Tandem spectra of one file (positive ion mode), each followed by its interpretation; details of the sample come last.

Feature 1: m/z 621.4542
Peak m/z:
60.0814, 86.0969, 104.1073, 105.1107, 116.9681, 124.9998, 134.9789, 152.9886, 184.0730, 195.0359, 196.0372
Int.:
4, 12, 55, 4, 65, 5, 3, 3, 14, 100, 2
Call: By mass alone: 104.1073 C5H14NO+, 86.0969 C5H12N+. Retention 704 s.

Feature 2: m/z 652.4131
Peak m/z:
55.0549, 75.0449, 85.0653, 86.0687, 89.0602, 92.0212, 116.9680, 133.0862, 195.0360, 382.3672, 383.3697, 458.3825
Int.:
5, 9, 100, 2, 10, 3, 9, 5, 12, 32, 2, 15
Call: By mass alone: 133.0862 C6H13O3+, 89.0602 C4H9O2+, 85.0653 C5H9O+. Retention 702 s.

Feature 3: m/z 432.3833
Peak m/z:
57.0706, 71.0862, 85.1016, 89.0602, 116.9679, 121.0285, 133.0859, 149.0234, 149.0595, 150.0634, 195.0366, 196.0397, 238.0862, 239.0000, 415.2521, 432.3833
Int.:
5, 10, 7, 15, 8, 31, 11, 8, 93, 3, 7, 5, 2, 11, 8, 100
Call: Best ion formula, uncertain: C28H50NO2+. The call may need more than this one scan. Retention 703 s.
Assigned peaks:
432.3833 C28H50NO2+ (precursor)
149.0595 C9H9O2+
121.0285 C7H5O2+
85.1016 C6H13+
71.0862 C5H11+
57.0706 C4H9+

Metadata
Organism or sample type: Homo sapiens
Acquired on: Q-Exactive MS
Study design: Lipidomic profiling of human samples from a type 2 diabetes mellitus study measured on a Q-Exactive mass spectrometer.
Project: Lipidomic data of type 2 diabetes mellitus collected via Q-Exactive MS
